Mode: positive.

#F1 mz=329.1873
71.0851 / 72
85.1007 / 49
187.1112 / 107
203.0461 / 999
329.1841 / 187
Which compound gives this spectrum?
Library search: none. Candidate ion formulas, none certain: C17H30O4P+ (score 0.38, explains 77%); C22H26NaO+ (score 0.20, explains 100%). Fragments with one fitting formula: 71.0851 C5H11+. Elutes at 600 s.

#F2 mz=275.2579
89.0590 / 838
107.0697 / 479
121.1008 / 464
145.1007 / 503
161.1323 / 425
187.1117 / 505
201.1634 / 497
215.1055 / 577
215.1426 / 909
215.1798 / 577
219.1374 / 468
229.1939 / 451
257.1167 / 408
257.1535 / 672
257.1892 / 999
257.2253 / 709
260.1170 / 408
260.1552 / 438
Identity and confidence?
Ion formula C16H35O3+; adduct and structure open. A better scan would help confirm this. Elutes at 612 s.

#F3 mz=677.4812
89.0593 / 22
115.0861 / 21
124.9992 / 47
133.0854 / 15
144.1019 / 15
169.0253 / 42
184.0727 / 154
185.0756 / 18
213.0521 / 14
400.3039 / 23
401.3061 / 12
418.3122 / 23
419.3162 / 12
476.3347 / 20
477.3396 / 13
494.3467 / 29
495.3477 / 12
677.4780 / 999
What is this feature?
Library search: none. No formula scored well. Fragments with one fitting formula: 133.0854 C6H13O3+, 115.0861 C5H11N2O+, 89.0593 C4H9O2+. Elutes at 617 s.

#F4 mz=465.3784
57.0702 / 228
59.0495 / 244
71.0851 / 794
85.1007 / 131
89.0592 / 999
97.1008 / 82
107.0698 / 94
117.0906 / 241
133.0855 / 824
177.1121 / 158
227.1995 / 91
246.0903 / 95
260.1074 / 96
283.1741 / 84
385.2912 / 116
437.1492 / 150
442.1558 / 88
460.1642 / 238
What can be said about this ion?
Tentatively CCCCCCCCCCCCCOCCOCCOCCOCCOCCOCCO or a related isomer (C25H52O7, [M+H]+). Estimated probability 0.51. Elutes at 621 s.
Peaks: 57.0702 C4H9+; 59.0495 C3H7O+; 71.0851 C5H11+; 85.1007 C6H13+; 97.1008 C7H13+; 107.0698 C4H11O3+; 117.0906 C6H13O2+; 227.1995 C14H27O2+; 283.1741 C12H27O7+
Candidates for C25H52O7 [M+H]+, with the chance of each: CCCCCCCCCCCCCOCCOCCOCCOCCOCCOCCO: 20%; CCCCCCCCCCCCOCC(C)OCCOCCOCCOCCOCCO (in silico): 4%; other: 76%

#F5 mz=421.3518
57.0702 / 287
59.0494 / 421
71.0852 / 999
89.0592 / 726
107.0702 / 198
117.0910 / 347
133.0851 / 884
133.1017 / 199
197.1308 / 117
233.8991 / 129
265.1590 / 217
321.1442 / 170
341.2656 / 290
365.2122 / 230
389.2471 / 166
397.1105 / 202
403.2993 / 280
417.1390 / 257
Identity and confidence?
C23H49O6+; most likely C23H48O6 as [M+H]+. No structure assigned. Estimated probability 0.82. Elutes at 622 s.
Peaks: 57.0702 C4H9+; 59.0494 C3H7O+; 71.0852 C5H11+; 107.0702 C4H11O3+; 117.0910 C6H13O2+
Candidates for C23H48O6 [M+H]+, with the chance of each: 2-[2-[2-[2-(2-tridecoxyethoxy)ethoxy]ethoxy]ethoxy]ethanol, CCCCCCCCCCCCCOCCOCCOCCOCCOCCO: 33%; 2-[2-(13,13,13-triethoxytridecoxy)ethoxy]ethanol, CCOC(CCCCCCCCCCCCOCCOCCO)(OCC)OCC: 4%; other: 63%

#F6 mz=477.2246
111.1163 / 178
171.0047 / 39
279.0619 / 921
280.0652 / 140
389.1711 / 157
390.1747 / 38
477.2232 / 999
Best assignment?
Tentatively CC(C)C(=O)OCC(C)(C)C(OC(=O)c1ccccc1C(=O)OCc1ccccc1)C(C)C or a related isomer (C27H34O6, [M+Na]+). Class: Benzene and substituted derivatives. Estimated probability 0.56. Elutes at 623 s.
Peaks: 111.1163 C8H15+; 279.0619 C15H12NaO4+; 389.1711 C23H26NaO4+; 477.2232 precursor
Candidates for C27H34O6 [M+Na]+, with the chance of each: CC(C)C(=O)OCC(C)(C)C(OC(=O)c1ccccc1C(=O)OCc1ccccc1)C(C)C: 56%; CCCC(=O)OCC(C)(C)C(OC(=O)c1ccccc1C(=O)OCc1ccccc1)C(C)C: 8%; CC(C)C(=O)OC(C(C)C)C(C)(C)COC(=O)c1ccccc1C(=O)OCc1ccccc1 (in silico): 3%; other: 33%

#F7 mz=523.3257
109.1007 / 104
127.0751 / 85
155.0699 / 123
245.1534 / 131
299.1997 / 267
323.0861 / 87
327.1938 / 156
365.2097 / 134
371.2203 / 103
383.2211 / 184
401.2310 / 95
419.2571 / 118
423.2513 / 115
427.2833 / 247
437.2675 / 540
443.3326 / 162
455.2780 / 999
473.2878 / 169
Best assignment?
C29H47O8+; most likely C29H46O8 as [M+H]+. No structure assigned. Estimated probability 0.87. Elutes at 628 s.
Peaks: 109.1007 C8H13+; 127.0751 C7H11O2+; 155.0699 C8H11O3+; 245.1534 C16H21O2+; 299.1997 C20H27O2+; 419.2571 C28H35O3+; 423.2513 C27H35O4+; 427.2833 C27H39O4+; 437.2675 C28H37O4+; 455.2780 C28H39O5+; 473.2878 C28H41O6+

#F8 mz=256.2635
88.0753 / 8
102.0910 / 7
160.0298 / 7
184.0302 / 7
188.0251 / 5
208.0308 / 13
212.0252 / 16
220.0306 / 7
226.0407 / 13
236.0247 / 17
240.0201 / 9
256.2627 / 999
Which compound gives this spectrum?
Ion formula C16H34NO+; adduct and structure open. A better scan would help confirm this. Elutes at 629 s.

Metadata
Source given for the study: environmental samples
MS platform: LTQ Orbitrap Elite
This injection: material: seawater or river water; extract: PPL solid-phase extraction; method: LC-MS/MS positive mode, LTQ Orbitrap Elite; site: Border Field; latitude and longitude as deposited: 32.54 N, 117.13 W; setting: surf zone
Study: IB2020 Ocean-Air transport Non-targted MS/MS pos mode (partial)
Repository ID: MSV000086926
